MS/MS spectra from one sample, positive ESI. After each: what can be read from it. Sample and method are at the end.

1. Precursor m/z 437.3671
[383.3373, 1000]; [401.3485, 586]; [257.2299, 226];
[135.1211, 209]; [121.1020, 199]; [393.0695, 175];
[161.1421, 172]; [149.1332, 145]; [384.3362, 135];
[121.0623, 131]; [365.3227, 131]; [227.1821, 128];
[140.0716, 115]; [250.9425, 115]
Losses from the precursor: 3 H2O to 383.3373. Fragments with one fitting formula: 149.1332 C11H17+, 140.0716 C7H10NO2+, 121.1020 C9H13+. Formula: undetermined. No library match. Eluted at 319 s.

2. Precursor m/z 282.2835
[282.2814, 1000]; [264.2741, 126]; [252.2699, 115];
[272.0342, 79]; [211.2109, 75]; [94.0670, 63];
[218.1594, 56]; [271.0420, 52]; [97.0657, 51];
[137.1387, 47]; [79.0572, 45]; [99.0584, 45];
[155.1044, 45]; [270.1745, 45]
Losses from the precursor: H2O to 264.2741. Formula: undetermined. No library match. Eluted at 326 s.

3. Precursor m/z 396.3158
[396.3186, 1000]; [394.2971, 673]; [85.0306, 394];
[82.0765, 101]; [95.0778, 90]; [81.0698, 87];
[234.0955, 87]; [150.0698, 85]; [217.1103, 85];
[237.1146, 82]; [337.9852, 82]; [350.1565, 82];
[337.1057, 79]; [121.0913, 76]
Fragments with one fitting formula: 81.0698 C6H9+. Formula: undetermined. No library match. Eluted at 327 s.

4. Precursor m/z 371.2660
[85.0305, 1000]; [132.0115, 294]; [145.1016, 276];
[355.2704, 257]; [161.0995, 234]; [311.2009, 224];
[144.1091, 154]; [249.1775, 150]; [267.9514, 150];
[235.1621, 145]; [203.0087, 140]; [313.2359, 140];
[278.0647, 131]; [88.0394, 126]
Fragments with one fitting formula: 145.1016 C11H13+, 88.0394 C3H6NO2+. Formula: undetermined. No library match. Eluted at 343 s.

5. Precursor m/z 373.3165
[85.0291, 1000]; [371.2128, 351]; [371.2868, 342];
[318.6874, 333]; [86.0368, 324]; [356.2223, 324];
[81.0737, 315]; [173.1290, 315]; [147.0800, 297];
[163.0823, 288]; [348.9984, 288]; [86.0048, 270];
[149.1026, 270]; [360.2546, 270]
Fragments with one fitting formula: 85.0291 C4H5O2+. Formula: undetermined. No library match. Eluted at 350 s.

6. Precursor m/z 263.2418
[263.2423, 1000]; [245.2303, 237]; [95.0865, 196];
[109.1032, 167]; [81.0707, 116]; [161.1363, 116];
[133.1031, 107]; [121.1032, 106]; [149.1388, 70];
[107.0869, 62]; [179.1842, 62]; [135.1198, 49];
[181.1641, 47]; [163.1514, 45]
Losses from the precursor: H2O to 245.2303. Fragments with one fitting formula: 149.1388 C5H17N4O+. Formula: undetermined. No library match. Eluted at 358 s.

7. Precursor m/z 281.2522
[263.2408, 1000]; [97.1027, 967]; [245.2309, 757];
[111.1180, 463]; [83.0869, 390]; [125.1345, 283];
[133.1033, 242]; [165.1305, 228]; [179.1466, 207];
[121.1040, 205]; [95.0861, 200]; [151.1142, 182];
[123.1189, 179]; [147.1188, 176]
Losses from the precursor: H2O to 263.2408, 2 H2O to 245.2309. Formula: undetermined. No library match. Eluted at 359 s.

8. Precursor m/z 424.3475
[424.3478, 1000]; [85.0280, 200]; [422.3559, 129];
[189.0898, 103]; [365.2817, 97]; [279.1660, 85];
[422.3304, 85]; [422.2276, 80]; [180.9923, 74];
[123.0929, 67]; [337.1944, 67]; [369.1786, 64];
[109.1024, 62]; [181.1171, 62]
Fragments with one fitting formula: 123.0929 C7H11N2+, 109.1024 C8H13+. Formula: undetermined. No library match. Eluted at 366 s.

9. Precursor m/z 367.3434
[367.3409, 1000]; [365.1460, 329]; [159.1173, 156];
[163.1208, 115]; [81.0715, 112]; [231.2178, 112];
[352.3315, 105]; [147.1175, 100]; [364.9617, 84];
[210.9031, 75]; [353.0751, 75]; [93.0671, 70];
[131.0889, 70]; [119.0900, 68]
Fragments with one fitting formula: 159.1173 C12H15+, 147.1175 C11H15+. Formula: undetermined. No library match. Eluted at 372 s.

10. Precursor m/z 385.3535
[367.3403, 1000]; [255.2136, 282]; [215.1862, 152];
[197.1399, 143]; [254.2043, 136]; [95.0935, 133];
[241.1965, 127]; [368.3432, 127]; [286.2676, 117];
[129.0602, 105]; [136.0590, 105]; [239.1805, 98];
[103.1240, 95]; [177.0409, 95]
Fragments with one fitting formula: 103.1240 C5H15N2+. Formula: undetermined. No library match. Eluted at 372 s.

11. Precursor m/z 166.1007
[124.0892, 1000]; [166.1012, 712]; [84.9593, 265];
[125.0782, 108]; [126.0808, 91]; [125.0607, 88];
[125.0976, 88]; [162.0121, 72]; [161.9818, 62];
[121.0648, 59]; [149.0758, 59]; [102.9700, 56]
Losses from the precursor: C2H2O to 124.0892. Fragments with one fitting formula: 125.0607 C7H9O2+. Formula: undetermined. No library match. Eluted at 373 s.

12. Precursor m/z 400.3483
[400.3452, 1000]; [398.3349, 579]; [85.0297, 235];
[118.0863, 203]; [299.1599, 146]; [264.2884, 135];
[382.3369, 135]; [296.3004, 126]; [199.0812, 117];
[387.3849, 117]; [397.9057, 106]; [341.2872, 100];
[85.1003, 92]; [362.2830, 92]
Losses from the precursor: H2O to 382.3369. Fragments with one fitting formula: 118.0863 C5H12NO2+, 85.1003 C6H13+, 85.0297 C4H5O2+. Formula: undetermined. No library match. Eluted at 375 s.

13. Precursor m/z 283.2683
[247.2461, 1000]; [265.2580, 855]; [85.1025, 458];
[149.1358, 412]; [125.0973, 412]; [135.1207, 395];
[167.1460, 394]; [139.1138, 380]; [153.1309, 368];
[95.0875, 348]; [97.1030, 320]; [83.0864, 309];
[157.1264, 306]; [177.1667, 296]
Losses from the precursor: H2O to 265.2580, 2 H2O to 247.2461. Fragments with one fitting formula: 83.0864 C6H11+. Formula: undetermined. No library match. Eluted at 379 s.

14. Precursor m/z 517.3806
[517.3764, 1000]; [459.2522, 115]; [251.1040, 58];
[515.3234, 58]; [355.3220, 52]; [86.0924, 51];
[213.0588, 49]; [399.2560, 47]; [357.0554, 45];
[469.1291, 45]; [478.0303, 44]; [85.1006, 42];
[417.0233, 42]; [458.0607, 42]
Fragments with one fitting formula: 85.1006 C6H13+. Formula: undetermined. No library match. Eluted at 382 s.

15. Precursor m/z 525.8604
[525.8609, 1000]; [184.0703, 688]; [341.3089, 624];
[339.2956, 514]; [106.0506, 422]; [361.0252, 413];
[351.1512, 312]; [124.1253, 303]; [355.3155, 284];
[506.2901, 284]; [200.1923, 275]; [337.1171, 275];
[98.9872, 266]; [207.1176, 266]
Fragments with one fitting formula: 106.0506 C3H8NO3+. Formula: undetermined. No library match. Eluted at 399 s.

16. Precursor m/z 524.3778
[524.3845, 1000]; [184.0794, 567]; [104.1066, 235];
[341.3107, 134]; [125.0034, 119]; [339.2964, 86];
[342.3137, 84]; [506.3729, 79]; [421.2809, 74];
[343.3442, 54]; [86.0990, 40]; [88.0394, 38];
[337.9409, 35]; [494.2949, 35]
Fragments with one fitting formula: 104.1066 C5H14NO+, 88.0394 C3H6NO2+. Possible markers: 104.1066 (choline). Formula: undetermined. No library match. Eluted at 420 s.

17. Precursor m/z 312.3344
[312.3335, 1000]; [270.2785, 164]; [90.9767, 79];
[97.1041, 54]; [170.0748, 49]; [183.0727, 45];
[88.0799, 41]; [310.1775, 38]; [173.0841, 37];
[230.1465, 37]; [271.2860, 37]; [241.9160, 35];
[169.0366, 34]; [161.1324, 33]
Formula: undetermined. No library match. Eluted at 476 s.

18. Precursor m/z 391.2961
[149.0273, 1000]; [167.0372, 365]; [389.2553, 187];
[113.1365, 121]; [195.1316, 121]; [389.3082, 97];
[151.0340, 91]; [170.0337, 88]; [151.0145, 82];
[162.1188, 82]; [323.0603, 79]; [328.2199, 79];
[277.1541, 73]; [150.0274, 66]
Formula candidates: C23H39N2O3+ 0.15. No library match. Eluted at 493 s.

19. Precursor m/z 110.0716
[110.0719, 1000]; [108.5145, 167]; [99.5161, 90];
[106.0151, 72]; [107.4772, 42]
Ion formula probably C5H8N3+. A better scan would help confirm this. Eluted at 536 s.

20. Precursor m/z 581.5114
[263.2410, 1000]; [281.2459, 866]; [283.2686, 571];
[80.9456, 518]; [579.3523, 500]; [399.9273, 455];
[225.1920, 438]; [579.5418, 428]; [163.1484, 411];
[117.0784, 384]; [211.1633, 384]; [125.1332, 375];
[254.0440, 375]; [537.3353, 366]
The ion is C36H69O5+. A better scan would help confirm this. Much of the strong signal is not assigned to this ion. Eluted at 547 s.

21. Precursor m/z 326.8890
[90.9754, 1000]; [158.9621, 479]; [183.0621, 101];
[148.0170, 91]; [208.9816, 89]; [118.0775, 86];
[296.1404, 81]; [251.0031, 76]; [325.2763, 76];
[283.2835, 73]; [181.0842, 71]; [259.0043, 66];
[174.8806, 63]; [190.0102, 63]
Reads as inorganic or metal-containing ion. A better scan would help confirm this. (p = 0.77). Eluted at 558 s.

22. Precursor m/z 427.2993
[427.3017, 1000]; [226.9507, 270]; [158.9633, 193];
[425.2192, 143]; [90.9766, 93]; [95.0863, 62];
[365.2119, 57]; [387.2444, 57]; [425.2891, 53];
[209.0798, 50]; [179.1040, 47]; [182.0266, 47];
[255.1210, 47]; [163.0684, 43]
Fragments with one fitting formula: 95.0863 C7H11+. Formula: undetermined. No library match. Eluted at 614 s.

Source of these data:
Organism or sample type: Homo sapiens
Acquired on: impact
Material: feces
Clinical group: healthy
Extract: ethanol-water (9:1)
Method: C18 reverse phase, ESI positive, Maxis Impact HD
Time: day 2
Study: Malawi Legume Study
